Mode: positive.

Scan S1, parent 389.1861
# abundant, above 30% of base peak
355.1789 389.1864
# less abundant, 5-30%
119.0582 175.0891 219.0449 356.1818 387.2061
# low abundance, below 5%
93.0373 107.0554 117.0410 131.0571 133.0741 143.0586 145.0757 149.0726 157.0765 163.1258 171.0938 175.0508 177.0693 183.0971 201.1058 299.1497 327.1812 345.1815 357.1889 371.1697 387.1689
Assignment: Unassigned. Elutes at 263 s.

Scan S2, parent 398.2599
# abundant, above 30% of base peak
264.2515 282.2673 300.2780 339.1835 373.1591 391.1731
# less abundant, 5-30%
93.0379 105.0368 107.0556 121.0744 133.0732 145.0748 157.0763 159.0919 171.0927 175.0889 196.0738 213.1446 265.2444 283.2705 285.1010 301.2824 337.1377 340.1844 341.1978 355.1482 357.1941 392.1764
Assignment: No confident match or formula. Elutes at 270 s.

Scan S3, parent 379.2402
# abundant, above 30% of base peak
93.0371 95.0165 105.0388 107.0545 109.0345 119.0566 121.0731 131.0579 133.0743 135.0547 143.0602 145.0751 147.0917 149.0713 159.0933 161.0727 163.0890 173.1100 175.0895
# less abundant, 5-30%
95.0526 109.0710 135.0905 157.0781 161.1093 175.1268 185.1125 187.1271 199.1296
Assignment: By mass alone: 143.0602 C9H7N2+. Elutes at 294 s.

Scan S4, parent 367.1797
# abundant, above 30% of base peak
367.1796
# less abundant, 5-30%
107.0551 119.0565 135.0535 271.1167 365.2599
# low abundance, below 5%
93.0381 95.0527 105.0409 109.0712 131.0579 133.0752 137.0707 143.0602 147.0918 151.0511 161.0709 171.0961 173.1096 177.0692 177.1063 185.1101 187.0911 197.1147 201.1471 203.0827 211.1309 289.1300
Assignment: By mass alone: 143.0602 C9H7N2+, 137.0707 C7H9N2O+. Elutes at 326 s.

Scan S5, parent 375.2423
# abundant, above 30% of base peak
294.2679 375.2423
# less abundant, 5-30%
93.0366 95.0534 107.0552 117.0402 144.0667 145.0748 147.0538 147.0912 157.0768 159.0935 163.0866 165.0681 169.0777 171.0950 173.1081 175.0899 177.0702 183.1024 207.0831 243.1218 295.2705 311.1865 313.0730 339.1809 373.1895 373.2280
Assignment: Unknown. Elutes at 355 s.

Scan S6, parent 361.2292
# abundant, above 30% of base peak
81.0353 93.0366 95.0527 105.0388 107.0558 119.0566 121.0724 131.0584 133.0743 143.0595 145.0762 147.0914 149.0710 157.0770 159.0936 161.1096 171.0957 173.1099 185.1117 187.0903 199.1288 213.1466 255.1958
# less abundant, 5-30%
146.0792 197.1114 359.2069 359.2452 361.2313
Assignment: Unassigned. Elutes at 360 s.

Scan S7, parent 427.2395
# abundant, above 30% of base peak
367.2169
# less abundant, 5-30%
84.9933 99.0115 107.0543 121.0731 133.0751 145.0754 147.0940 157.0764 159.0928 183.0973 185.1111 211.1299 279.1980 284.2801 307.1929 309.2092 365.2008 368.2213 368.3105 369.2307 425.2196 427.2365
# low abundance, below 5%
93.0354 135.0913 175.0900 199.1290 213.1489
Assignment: Neutral losses: C2H4O2 to 367.2169. Elutes at 362 s.

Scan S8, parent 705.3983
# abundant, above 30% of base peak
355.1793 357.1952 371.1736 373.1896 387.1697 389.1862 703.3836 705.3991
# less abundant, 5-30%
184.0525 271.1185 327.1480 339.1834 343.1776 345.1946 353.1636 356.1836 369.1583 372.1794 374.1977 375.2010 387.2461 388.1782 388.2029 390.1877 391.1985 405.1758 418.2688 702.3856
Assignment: Not annotated. Elutes at 362 s.

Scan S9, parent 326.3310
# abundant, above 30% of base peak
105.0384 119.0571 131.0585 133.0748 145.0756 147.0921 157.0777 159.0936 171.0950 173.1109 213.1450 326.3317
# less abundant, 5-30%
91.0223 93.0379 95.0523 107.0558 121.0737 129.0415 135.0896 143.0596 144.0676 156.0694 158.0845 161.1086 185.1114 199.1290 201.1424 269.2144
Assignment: Unknown. Elutes at 378 s.

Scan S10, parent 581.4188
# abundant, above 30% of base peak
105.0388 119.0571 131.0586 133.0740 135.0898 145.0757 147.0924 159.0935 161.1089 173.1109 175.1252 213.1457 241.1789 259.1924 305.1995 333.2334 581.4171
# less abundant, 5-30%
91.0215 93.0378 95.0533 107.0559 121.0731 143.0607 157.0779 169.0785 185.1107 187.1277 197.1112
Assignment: By mass alone: 143.0607 C9H7N2+. Elutes at 445 s.

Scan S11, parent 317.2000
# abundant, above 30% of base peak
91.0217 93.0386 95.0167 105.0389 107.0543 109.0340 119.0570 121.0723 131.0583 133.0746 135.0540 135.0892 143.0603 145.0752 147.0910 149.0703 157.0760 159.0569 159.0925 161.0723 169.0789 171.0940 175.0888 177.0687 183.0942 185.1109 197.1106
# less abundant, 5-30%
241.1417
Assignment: By mass alone: 143.0603 C9H7N2+. Elutes at 475 s.

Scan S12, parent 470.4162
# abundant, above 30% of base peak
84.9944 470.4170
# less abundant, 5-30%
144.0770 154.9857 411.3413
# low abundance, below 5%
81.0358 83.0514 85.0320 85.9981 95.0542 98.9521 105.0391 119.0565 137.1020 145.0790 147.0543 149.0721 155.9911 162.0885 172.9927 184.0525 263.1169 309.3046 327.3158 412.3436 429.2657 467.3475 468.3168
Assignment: Neutral losses: C3H9N to 411.3413. By mass alone: 144.0770 C5H10N3O2+. Elutes at 476 s.

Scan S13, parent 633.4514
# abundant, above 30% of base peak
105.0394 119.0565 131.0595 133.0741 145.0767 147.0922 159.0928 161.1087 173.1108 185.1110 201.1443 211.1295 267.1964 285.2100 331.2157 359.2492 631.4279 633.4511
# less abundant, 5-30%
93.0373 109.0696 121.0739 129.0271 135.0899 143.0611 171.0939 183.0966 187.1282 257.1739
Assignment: No annotation. Elutes at 484 s.

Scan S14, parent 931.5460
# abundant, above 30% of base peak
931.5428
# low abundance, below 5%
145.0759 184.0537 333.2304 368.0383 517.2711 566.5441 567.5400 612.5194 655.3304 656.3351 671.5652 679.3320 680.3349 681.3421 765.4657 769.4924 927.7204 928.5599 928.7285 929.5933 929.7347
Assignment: Neutral losses: C6H10O5 to 769.4924. Elutes at 490 s.

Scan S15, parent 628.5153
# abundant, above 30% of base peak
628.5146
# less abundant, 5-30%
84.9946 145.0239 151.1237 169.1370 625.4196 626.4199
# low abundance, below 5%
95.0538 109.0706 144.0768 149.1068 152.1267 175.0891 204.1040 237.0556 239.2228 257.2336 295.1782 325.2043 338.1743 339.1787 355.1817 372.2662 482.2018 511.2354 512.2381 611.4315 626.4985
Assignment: By mass alone: 149.1068 C9H13N2+, 144.0768 C5H10N3O2+. Elutes at 491 s.

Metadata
Organism: Lobophytum sp.
Acquired on: maXis
Material: soft coral extract
Study: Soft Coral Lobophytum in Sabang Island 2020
Tags: Soft Coral, Diterpene, Cembranoids
